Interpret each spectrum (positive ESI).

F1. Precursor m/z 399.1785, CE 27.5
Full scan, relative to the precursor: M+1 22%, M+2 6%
{55.0550, 191} = C4H7+
{57.0708, 999} = C4H9+ (*CCCC)
{69.0706, 201} = C5H9+
{71.0862, 199} = C5H11+
{80.9485, 974}
{83.0862, 193} = C6H11+
{87.0810, 191} = C5H11O+
{96.9648, 320}
{101.0966, 649} = C6H13O+
{110.8687, 98}
{119.1071, 137} = C6H15O2+
{129.0549, 187} = C6H9O3+
{146.9169, 103}
{164.9209, 248}
{180.8943, 166}
{185.2388, 105}
{199.0731, 628} = C8H16KO3+
{274.9450, 116}
{296.2951, 436}
{326.2807, 123}
{360.8922, 170}
Interpretation: Likely Tributyl citrate, CCCCOC(=O)CC(O)(CC(=O)OCCCC)C(=O)OCCCC (C18H32O7, [M+K]+). Another ion of the same compound would help confirm this. Elutes at 140 s.

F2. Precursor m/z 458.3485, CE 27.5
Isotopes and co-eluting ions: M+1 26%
{57.0708, 225} = C4H9+
{69.0706, 50} = C5H9+
{71.0863, 674} = C5H11+
{80.9486, 84}
{85.1018, 316} = C6H13+
{87.0446, 66} = C4H7O2+
{89.0603, 999}
{96.9655, 77}
{107.0707, 136} = C4H11O3+
{121.0652, 696} = C8H9O+
{133.0862, 969}
{147.0806, 99} = C10H11O+
{149.0966, 74} = C10H13O+
{149.1175, 159}
{164.9211, 66}
{165.0912, 687} = C10H13O2+
{177.1123, 115}
{209.1175, 286} = C12H17O3+
{227.1281, 102} = C12H19O4+
{247.2062, 259} = C17H27O+
{291.2319, 316}
{315.1805, 446} = C16H27O6+
Interpretation: Tentatively CCCCCCCCCc1ccc(OCCOCCOCCOCCOCCO)cc1 or a related isomer (C25H44O6, [M+NH4]+). Likely class: Benzene and substituted derivatives. Elutes at 132 s.
Possible structures for C25H44O6 [M+NH4]+ (probability): CCCCCCCCCc1ccc(OCCOCCOCCOCCOCCO)cc1: 0.17; CCCCCCC(C)(C)c1ccc(OCCOCCOCCOCCOCCO)cc1: 0.13; not listed: 0.70

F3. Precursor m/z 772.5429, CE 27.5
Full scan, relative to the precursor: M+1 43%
{57.0708, 34}
{69.0707, 59} = C5H9+
{83.0862, 112} = C6H11+
{87.0447, 65} = C4H7O2+
{89.0603, 619} = C4H9O2+
{93.0704, 68} = C7H9+
{95.0861, 58} = C7H11+
{96.9633, 46}
{107.0708, 42} = C4H11O3+
{107.0861, 188} = C8H11+
{109.1016, 70} = C8H13+
{121.1015, 203}
{133.0862, 644} = C6H13O3+
{135.1171, 999}
{149.1175, 95}
{149.1326, 110}
{177.1125, 145} = C8H17O4+
{191.1798, 181} = C14H23+
{195.1233, 40}
{239.1498, 48} = C10H23O6+
{283.1759, 42} = C12H27O7+
{327.2017, 41} = C14H31O8+
Interpretation: Ion formula probably C38H78NO14+. The call may need more than this one scan. Elutes at 137 s.

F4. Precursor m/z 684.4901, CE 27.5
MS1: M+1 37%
{57.0708, 57} = C4H9+
{69.0706, 73} = C5H9+
{81.0706, 44} = C6H9+
{83.0862, 124} = C6H11+
{89.0603, 594} = C4H9O2+
{93.0705, 103} = C7H9+
{95.0861, 85} = C7H11+
{107.0708, 52} = C4H11O3+
{107.0860, 209} = C8H11+
{109.1016, 65} = C8H13+
{121.1015, 210}
{123.1171, 44}
{133.0862, 633} = C6H13O3+
{135.1171, 999}
{149.1174, 115}
{149.1326, 130}
{177.1123, 159} = C8H17O4+
{191.1797, 206} = C14H23+
{195.1228, 65} = C8H19O5+
{239.1492, 103} = C10H23O6+
{283.1754, 85} = C12H27O7+
{411.3104, 43}
Interpretation: Likely formula C34H66O12 ([M+NH4]+, ion C34H70NO12+). Elutes at 139 s.
Possible structures for C34H66O12 [M+NH4]+ (probability): CC(C)CC(C)(C#CC(C)(CC(C)C)OCCOCCOCCOCCOCCO)OCCOCCOCCOCCOCCO: 0.35; not listed: 0.65

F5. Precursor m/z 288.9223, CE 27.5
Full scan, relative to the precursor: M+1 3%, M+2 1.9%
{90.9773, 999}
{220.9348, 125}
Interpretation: Reads as inorganic or metal-containing ion. A better scan would help confirm this. Elutes at 132 s.

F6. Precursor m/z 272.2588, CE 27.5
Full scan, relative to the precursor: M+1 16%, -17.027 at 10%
{57.0707, 30} = C4H9+
{58.0660, 63} = C3H8N+
{71.0862, 24} = C5H11+
{82.9455, 6}
{85.1017, 14} = C6H13+
{95.0861, 8} = C7H11+
{96.9633, 21}
{96.9666, 7}
{102.0556, 7} = C4H8NO2+
{104.0711, 157} = C4H10NO2+
{109.1017, 7} = C8H13+
{195.1387, 6}
{230.2477, 8}
{254.2478, 9}
{272.2588, 999} = C16H34NO2+ precursor
Interpretation: Tentatively 2-(Dodecyldimethylammonio)acetate, CCCCCCCCCCCC[N+](C)(C)CC(=O)[O-] or a related isomer (C16H33NO2, [M+H]+). Likely class: Carboxylic acids and derivatives. Elutes at 131 s.
Possible structures for C16H33NO2 [M+H]+ (probability): 2-(Dodecyldimethylammonio)acetate, CCCCCCCCCCCC[N+](C)(C)CC(=O)[O-]: 0.68; not listed: 0.32

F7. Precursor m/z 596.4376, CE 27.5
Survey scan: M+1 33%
{57.0707, 41} = C4H9+
{69.0706, 52} = C5H9+
{83.0861, 156} = C6H11+
{89.0603, 556} = C4H9O2+
{93.0705, 73} = C7H9+
{95.0860, 86} = C7H11+
{107.0707, 45} = C4H11O3+
{107.0860, 187} = C8H11+
{109.1016, 101} = C8H13+
{121.1015, 207}
{133.0861, 539} = C6H13O3+
{135.1170, 999}
{149.1174, 95}
{149.1327, 97}
{151.0967, 46} = C6H15O4+
{153.1274, 58} = C10H17O+
{177.1122, 149} = C8H17O4+
{191.1796, 262} = C14H23+
{195.1230, 144} = C8H19O5+
{209.1900, 41} = C14H25O+
{239.1491, 133} = C10H23O6+
{283.1755, 80} = C12H27O7+
Interpretation: Ion formula probably C30H62NO10+. Elutes at 139 s.

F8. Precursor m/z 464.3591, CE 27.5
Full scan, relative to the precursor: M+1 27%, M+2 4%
{69.0706, 51} = C5H9+
{83.0862, 141} = C6H11+
{89.0603, 427}
{93.0706, 72} = C7H9+
{95.0861, 224} = C7H11+
{96.9654, 70}
{107.0860, 213} = C8H11+
{109.1016, 152} = C8H13+
{121.1016, 246}
{123.1173, 45}
{133.0862, 451}
{135.1171, 999}
{149.1177, 43}
{149.1328, 120}
{151.0969, 163} = C6H15O4+
{153.1275, 139} = C10H17O+
{164.9211, 64}
{177.1122, 94}
{191.1797, 276} = C14H23+
{195.1231, 268} = C8H19O5+
{209.1906, 59} = C14H25O+
{239.1492, 386} = C10H23O6+
Interpretation: Ion formula probably C24H50NO7+. The call may need more than this one scan. Elutes at 134 s.
Possible structures for C24H46O7 [M+NH4]+ (probability): Tetraethylene glycol di(2-ethylhexanoate), CCCCC(CC)C(=O)OCCOCCOCCOCCOC(=O)C(CC)CCCC: 0.48; 2-[2-[2-(2-octanoyloxyethoxy)ethoxy]ethoxy]ethyl octanoate, CCCCCCCC(=O)OCCOCCOCCOCCOC(=O)CCCCCCC: 0.03; not listed: 0.49

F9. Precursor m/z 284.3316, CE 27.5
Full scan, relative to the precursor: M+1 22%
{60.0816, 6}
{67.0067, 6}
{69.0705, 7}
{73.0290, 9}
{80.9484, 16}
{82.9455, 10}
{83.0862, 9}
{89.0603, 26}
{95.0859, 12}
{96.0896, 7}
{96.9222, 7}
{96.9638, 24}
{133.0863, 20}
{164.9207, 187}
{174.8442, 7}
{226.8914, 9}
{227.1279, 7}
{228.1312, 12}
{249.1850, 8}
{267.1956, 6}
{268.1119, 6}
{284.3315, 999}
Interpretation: Ion formula probably C19H42N+. The call may need more than this one scan. Elutes at 132 s.

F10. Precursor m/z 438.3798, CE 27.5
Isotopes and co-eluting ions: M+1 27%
{57.0708, 182} = C4H9+
{69.0707, 55} = C5H9+
{71.0863, 159} = C5H11+
{80.9485, 172}
{85.1019, 165} = C6H13+
{87.0811, 51} = C5H11O+
{89.0604, 999}
{90.9772, 75}
{96.9652, 136}
{107.0707, 69} = C4H11O3+
{107.9674, 74}
{121.1230, 44}
{133.0862, 837}
{149.1176, 166}
{151.0969, 67} = C6H15O4+
{164.9208, 119}
{177.1124, 116}
{195.1229, 62} = C8H19O5+
{227.2010, 146} = C14H27O2+
{239.1491, 432} = C10H23O6+
{284.8503, 56}
{294.8784, 62}
Interpretation: Tentatively 2-[2-[2-[2-(2-tridecoxyethoxy)ethoxy]ethoxy]ethoxy]ethanol, CCCCCCCCCCCCCOCCOCCOCCOCCOCCO or a related isomer (C23H48O6, [M+NH4]+). Elutes at 135 s.
Possible structures for C23H48O6 [M+NH4]+ (probability): 2-[2-[2-[2-(2-tridecoxyethoxy)ethoxy]ethoxy]ethoxy]ethanol, CCCCCCCCCCCCCOCCOCCOCCOCCOCCO: 0.34; not listed: 0.66

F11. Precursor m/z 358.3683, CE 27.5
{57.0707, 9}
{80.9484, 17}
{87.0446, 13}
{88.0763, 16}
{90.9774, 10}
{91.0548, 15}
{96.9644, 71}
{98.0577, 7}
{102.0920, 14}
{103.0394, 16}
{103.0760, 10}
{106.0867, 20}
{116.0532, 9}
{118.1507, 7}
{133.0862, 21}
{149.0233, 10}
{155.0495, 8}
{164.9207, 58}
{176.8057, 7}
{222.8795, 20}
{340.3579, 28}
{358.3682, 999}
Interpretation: The ion is C22H48NO2+. The spectrum may be mixed. Elutes at 138 s.

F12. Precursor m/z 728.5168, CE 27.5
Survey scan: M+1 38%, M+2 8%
{69.0706, 55} = C5H9+
{83.0862, 103} = C6H11+
{87.0447, 53} = C4H7O2+
{89.0603, 602} = C4H9O2+
{93.0705, 68} = C7H9+
{95.0861, 77} = C7H11+
{107.0707, 65} = C4H11O3+
{107.0860, 186} = C8H11+
{109.1017, 79} = C8H13+
{119.0859, 25}
{121.1015, 175}
{123.1171, 35}
{133.0862, 589} = C6H13O3+
{135.1171, 999}
{149.1174, 100}
{149.1329, 114}
{151.0967, 29}
{177.1124, 139} = C8H17O4+
{191.1797, 208} = C14H23+
{195.1229, 46} = C8H19O5+
{239.1494, 76} = C10H23O6+
{283.1756, 77} = C12H27O7+
Interpretation: Ion formula probably C36H74NO13+. The call may need more than this one scan. Elutes at 137 s.
Possible structures for C36H70O13 [M+NH4]+ (probability): CCCCCCCCCC(=O)OCCOCCOCCOCCOCCOCCOCCOCCOCCOCCOC(=O)CCCCC: 0.12; CCCCC(CC)C(=O)OCCOCCOCCOCCOCCOCCOCCOCCOCCOCCOC(=O)C(CC)CCCC: 0.08; CCCCCCCC(=O)OCCOCCOCCOCCOCCOCCOCCOCCOCCOCCOC(=O)C(CC)CCCC: 0.04; not listed: 0.76

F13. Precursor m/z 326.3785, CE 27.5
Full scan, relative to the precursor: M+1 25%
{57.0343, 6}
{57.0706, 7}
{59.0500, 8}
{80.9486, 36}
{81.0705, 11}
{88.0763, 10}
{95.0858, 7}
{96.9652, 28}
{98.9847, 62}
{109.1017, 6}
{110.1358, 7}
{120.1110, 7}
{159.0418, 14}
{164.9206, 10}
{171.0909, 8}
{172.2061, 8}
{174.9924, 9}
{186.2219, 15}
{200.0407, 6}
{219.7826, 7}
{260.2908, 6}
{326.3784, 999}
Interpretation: Ion formula probably C22H48N+. Elutes at 135 s.

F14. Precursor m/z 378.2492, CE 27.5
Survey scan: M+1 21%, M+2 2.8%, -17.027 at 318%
{57.0707, 58} = C4H9+ (*CCCC)
{71.0863, 22}
{80.9487, 22}
{89.0603, 45} = C4H9O2+
{96.9619, 21}
{96.9649, 56}
{129.0186, 852} = C5H5O4+
{151.0966, 22}
{157.0135, 61} = C6H5O5+
{164.9210, 45}
{185.0812, 999} = C9H13O4+
{245.1388, 138} = C12H21O5+ (*C(O)(CC(=O)OCCCC)C(=O)OCCCC)
{259.1543, 66} = C13H23O5+
{264.0660, 20}
{312.7782, 22}
Interpretation: Likely Tributyl citrate, CCCCOC(=O)CC(O)(CC(=O)OCCCC)C(=O)OCCCC (C18H32O7, [M+NH4]+). Elutes at 131 s.
Possible structures for C18H32O7 [M+NH4]+ (probability): Tributyl citrate, CCCCOC(=O)CC(O)(CC(=O)OCCCC)C(=O)OCCCC: 0.73; tris(2-methylpropyl) 2-hydroxypropane-1,2,3-tricarboxylate, CC(C)COC(=O)CC(O)(CC(=O)OCC(C)C)C(=O)OCC(C)C: 0.05; dibutyl 2-(1-butylperoxyethenyl)-2-hydroxybutanedioate, C=C(OOCCCC)C(O)(CC(=O)OCCCC)C(=O)OCCCC: 0.03; not listed: 0.19

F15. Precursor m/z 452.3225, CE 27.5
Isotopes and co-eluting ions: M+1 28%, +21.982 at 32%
{57.0707, 183} = C4H9+ (*CCCC)
{71.0863, 93} = C5H11+
{80.9486, 96}
{89.0603, 999} = C4H9O2+
{96.9639, 263}
{101.0967, 72} = C6H13O+ (*CCOCCCC)
{107.0707, 151} = C4H11O3+
{107.9672, 75}
{111.0445, 92} = C6H7O2+
{133.0862, 519} = C6H13O3+
{145.1225, 606} = C8H17O2+ (*CCOCCOCCCC)
{149.1174, 189}
{151.0970, 70} = C6H15O4+
{155.0705, 530} = C8H11O3+
{157.0863, 150} = C8H13O3+
{163.1331, 789} = C8H19O3+ (*OCCOCCOCCCC)
{164.9211, 162}
{173.0814, 116} = C8H13O4+
{177.1123, 59} = C8H17O4+
{217.1073, 168} = C10H17O5+
{239.1493, 272} = C10H23O6+
{317.1961, 211}
Interpretation: Likely Bis[2-(2-butoxyethoxy)ethyl] hexandioate, CCCCOCCOCCOC(=O)CCCCC(=O)OCCOCCOCCCC (C22H42O8, [M+NH4]+). Elutes at 140 s.
Possible structures for C22H42O8 [M+NH4]+ (probability): Bis[2-(2-butoxyethoxy)ethyl] hexandioate, CCCCOCCOCCOC(=O)CCCCC(=O)OCCOCCOCCCC: 0.72; not listed: 0.28

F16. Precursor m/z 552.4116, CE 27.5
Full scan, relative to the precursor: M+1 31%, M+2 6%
{57.0708, 53} = C4H9+
{69.0707, 79} = C5H9+
{83.0862, 174} = C6H11+
{89.0603, 586} = C4H9O2+
{93.0704, 61} = C7H9+
{95.0861, 125} = C7H11+
{107.0706, 46} = C4H11O3+
{107.0860, 188} = C8H11+
{109.1016, 130} = C8H13+
{121.1015, 206}
{133.0862, 567} = C6H13O3+
{135.1171, 999}
{149.1175, 75}
{149.1327, 101}
{151.0967, 64} = C6H15O4+
{153.1276, 60} = C10H17O+
{177.1124, 129} = C8H17O4+
{191.1797, 233} = C14H23+
{195.1231, 188} = C8H19O5+
{239.1492, 175} = C10H23O6+
{283.1754, 100} = C12H27O7+
{327.2008, 52}
Interpretation: Ion formula probably C28H58NO9+. Elutes at 131 s.

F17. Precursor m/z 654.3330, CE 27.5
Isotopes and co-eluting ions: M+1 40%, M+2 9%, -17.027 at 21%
{57.0707, 62} = C4H9+
{67.0550, 53} = C5H7+
{69.0706, 47} = C5H9+
{71.0862, 56} = C5H11+
{81.0705, 97} = C6H9+
{93.0704, 39}
{95.0861, 96} = C7H11+
{96.9626, 50}
{96.9658, 50}
{109.1018, 48} = C8H13+
{121.1014, 44}
{135.1173, 41}
{337.0240, 61} = C11H15O8P2+
{339.2887, 120}
{355.2847, 34}
{393.0868, 77} = C15H23O8P2+
{469.1203, 33}
{525.1814, 404} = C25H35O8P2+
{581.2433, 999} = C29H43O8P2+
{619.5282, 36}
{637.3082, 266} = C33H51O8P2+
{641.2999, 36}
Interpretation: Ion formula probably C33H54NO8P2+. The call may need more than this one scan. Elutes at 138 s.
Possible structures for C33H50O8P2 [M+NH4]+ (probability): CC(C)(C)c1ccc(OP2(=O)OCC3(CO2)COP(=O)(Oc2ccc(C(C)(C)C)cc2C(C)(C)C)OC3)c(C(C)(C)C)c1: 0.34; not listed: 0.66

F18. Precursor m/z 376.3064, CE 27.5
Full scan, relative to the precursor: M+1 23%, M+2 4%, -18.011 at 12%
{57.0707, 93} = C4H9+
{59.0499, 73} = C3H7O+
{80.9485, 94}
{83.0862, 205} = C6H11+
{89.0603, 229}
{90.9771, 87}
{95.0862, 376} = C7H11+
{96.9626, 160}
{96.9658, 109}
{107.0860, 194} = C8H11+
{109.1016, 196} = C8H13+
{121.1016, 294}
{125.0960, 65} = C8H13O+
{133.0863, 96}
{135.1171, 999}
{149.1328, 112}
{151.0967, 418} = C6H15O4+
{153.1277, 170} = C10H17O+
{164.9210, 514}
{191.1795, 288} = C14H23+
{209.1900, 86}
{222.8796, 158}
Interpretation: Ion formula probably C20H42NO5+. Elutes at 135 s.

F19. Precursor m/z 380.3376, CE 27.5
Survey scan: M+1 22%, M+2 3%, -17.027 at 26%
{57.0707, 121} = C4H9+
{71.0863, 110} = C5H11+
{80.9485, 178}
{85.1018, 97} = C6H13+
{89.0603, 994}
{90.9772, 108}
{96.9221, 37}
{96.9628, 143}
{96.9662, 66}
{107.0707, 191} = C4H11O3+
{107.9674, 165}
{133.0862, 869}
{149.1175, 131}
{151.0967, 148} = C6H15O4+
{164.9207, 421}
{167.1278, 51}
{177.1125, 168}
{195.1230, 999} = C8H19O5+
{226.8909, 43}
{251.0493, 38}
{294.8788, 87}
{371.2794, 42}
Interpretation: Tentatively 3,6,9,12-Tetraoxatetracosan-1-ol, CCCCCCCCCCCCOCCOCCOCCOCCO or a related isomer (C20H42O5, [M+NH4]+). Likely class: Organooxygen compounds. Elutes at 137 s.
Possible structures for C20H42O5 [M+NH4]+ (probability): 3,6,9,12-Tetraoxatetracosan-1-ol, CCCCCCCCCCCCOCCOCCOCCOCCO: 0.59; 2-[2-[2-(2-dodecan-2-yloxyethoxy)ethoxy]ethoxy]ethanol, CCCCCCCCCCC(C)OCCOCCOCCOCCO: 0.15; not listed: 0.26

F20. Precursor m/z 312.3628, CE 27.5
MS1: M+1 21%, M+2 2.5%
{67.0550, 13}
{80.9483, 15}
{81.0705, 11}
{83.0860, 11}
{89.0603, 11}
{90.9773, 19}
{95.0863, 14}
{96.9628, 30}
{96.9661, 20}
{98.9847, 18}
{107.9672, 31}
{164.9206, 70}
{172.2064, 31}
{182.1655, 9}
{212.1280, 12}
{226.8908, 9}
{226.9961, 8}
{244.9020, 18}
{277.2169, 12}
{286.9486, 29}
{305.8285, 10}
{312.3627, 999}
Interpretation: Ion formula probably C21H46N+. The call may need more than this one scan. Elutes at 140 s.

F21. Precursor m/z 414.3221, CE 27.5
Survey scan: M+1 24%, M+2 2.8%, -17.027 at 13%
{57.0708, 271} = C4H9+
{71.0863, 917} = C5H11+
{80.9485, 403}
{85.1018, 464} = C6H13+
{89.0603, 803}
{90.9772, 236}
{96.9637, 179}
{121.0652, 959} = C8H9O+
{133.0862, 716}
{139.0753, 78} = C8H11O2+
{147.0808, 86} = C10H11O+
{149.1177, 144}
{164.9206, 137}
{165.0913, 999} = C10H13O2+
{177.1123, 153}
{209.1177, 343} = C12H17O3+
{220.9348, 255}
{247.2057, 146}
{271.1543, 908} = C14H23O5+
{278.8938, 106}
{291.2322, 187}
{327.0778, 129}
Interpretation: Tentatively nonoxynol 4, CCCCCCCCCc1ccc(OCCOCCOCCOCCO)cc1 or a related isomer (C23H40O5, [M+NH4]+). Elutes at 135 s.
Possible structures for C23H40O5 [M+NH4]+ (probability): CCCCCCC(C)(C)c1ccc(OCCOCCOCCOCCO)cc1: 0.30; nonoxynol 4, CCCCCCCCCc1ccc(OCCOCCOCCOCCO)cc1: 0.15; not listed: 0.55

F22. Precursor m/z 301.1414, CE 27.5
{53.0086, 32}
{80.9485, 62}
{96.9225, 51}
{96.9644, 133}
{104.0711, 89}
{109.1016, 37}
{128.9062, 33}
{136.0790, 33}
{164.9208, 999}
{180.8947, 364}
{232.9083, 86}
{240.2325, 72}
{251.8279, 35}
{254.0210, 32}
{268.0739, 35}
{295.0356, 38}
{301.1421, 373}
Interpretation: The ion is C16H22NaO4+. Another ion of the same compound would help confirm this. Much of the strong signal is not assigned to this ion. The spectrum may be mixed. Elutes at 133 s.

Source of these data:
Organism or sample type: Homo sapiens
MS platform: Thermo Q Exactive Orbitrap
Material: adipose tissue
Clinical group: healthy
Extract: hexane phase (neutral lipids)
Sample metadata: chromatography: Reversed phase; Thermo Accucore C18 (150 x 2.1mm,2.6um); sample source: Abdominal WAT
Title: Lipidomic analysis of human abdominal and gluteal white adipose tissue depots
